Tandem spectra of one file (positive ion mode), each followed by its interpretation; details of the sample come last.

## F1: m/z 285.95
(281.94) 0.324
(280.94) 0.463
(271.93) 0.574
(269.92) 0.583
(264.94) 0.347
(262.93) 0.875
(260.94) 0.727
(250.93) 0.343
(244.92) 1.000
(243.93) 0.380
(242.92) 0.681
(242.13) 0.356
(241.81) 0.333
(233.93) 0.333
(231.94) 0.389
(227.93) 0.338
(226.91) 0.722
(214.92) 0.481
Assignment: Reads as inorganic or metal-containing ion. RT = 803 s

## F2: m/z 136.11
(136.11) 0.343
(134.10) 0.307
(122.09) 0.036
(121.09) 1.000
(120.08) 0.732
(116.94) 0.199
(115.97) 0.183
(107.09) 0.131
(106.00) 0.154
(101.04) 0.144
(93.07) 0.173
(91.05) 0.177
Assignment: Ion formula C9H14N+; adduct and structure open. A better scan would help confirm this. RT = 803 s

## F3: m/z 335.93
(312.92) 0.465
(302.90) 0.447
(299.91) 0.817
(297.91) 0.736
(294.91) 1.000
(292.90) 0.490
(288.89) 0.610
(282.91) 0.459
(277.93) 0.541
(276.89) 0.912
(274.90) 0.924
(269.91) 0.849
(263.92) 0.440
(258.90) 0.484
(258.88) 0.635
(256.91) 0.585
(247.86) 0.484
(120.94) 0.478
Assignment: Reads as inorganic or metal-containing ion. RT = 804 s

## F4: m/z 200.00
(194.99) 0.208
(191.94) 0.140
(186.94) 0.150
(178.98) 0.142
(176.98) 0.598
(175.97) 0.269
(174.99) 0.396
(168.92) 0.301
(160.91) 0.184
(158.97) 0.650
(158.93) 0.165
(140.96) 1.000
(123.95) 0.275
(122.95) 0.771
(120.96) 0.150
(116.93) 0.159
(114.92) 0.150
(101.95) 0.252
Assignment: Reads as inorganic or metal-containing ion. RT = 805 s

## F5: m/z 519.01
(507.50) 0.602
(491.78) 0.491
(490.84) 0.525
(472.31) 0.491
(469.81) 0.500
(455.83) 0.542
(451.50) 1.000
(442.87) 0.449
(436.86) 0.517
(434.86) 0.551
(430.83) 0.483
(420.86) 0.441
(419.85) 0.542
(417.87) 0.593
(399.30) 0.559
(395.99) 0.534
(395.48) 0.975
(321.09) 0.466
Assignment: Reads as inorganic or metal-containing ion. RT = 807 s

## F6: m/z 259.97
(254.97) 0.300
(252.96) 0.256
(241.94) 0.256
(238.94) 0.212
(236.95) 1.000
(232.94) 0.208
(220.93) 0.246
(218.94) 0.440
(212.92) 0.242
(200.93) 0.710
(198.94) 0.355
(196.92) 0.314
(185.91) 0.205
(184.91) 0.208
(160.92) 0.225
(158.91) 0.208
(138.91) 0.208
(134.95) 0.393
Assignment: Reads as inorganic or metal-containing ion. RT = 808 s

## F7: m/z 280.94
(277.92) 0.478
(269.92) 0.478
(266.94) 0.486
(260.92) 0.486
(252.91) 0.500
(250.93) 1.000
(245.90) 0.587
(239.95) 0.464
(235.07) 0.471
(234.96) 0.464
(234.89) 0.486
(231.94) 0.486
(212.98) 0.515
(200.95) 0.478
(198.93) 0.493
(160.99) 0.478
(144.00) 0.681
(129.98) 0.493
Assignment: Reads as inorganic or metal-containing ion. RT = 808 s

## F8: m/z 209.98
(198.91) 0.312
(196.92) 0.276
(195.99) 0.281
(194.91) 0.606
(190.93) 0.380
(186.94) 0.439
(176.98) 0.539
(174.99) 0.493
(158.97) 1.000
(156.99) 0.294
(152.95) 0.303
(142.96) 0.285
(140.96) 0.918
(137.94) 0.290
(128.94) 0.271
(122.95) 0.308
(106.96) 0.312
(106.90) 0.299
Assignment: Reads as inorganic or metal-containing ion. RT = 811 s

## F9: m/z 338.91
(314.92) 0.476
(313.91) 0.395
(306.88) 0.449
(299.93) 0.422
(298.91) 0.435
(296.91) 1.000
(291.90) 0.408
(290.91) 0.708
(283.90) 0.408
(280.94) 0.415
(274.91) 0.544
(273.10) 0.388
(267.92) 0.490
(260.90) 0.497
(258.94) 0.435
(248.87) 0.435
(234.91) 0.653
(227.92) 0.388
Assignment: Reads as inorganic or metal-containing ion. RT = 812 s

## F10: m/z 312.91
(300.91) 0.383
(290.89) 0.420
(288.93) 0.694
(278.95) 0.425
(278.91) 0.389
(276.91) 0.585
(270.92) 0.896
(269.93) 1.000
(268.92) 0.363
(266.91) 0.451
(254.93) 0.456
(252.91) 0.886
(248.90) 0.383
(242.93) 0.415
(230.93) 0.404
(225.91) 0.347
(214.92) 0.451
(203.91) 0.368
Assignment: Reads as inorganic or metal-containing ion. RT = 813 s

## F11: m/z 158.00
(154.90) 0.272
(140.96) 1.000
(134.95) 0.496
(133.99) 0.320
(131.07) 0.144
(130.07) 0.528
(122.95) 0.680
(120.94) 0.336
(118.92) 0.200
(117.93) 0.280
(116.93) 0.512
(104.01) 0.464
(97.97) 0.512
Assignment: Reads as inorganic or metal-containing ion. RT = 815 s

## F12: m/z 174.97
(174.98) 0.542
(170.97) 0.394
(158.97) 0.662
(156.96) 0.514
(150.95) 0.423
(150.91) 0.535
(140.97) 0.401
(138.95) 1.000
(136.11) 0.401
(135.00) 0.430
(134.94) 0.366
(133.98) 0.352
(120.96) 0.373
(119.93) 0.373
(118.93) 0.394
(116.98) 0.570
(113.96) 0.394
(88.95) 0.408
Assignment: Reads as inorganic or metal-containing ion. RT = 816 s

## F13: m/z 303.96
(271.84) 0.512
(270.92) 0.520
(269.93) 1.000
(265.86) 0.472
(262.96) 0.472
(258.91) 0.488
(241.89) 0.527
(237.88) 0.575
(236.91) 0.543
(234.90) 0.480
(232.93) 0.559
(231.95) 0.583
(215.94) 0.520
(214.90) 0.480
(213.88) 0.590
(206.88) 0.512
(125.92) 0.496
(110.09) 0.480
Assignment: Reads as inorganic or metal-containing ion. RT = 817 s

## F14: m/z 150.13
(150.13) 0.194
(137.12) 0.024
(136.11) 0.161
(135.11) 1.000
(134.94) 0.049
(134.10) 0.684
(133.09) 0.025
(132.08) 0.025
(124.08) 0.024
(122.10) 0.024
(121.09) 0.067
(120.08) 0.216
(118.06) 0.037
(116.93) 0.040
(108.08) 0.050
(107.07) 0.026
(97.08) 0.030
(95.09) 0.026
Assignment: Tentative composition C10H16N+. RT = 817 s

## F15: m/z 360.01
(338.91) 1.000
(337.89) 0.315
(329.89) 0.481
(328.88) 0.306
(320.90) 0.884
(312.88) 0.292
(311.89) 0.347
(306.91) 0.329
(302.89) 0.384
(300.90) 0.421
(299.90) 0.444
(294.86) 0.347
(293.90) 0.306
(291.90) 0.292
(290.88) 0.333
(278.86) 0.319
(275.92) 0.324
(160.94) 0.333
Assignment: Reads as inorganic or metal-containing ion. RT = 821 s

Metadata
Sample origin: Homo sapiens
Acquired on: maXis
Method: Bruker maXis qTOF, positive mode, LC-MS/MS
Clinical group: cystic fibrosis
Material: sputum
Extract: ethyl acetate then methanol
Dataset: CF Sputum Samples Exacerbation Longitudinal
Tags: cystic fibrosis, sputum
Repository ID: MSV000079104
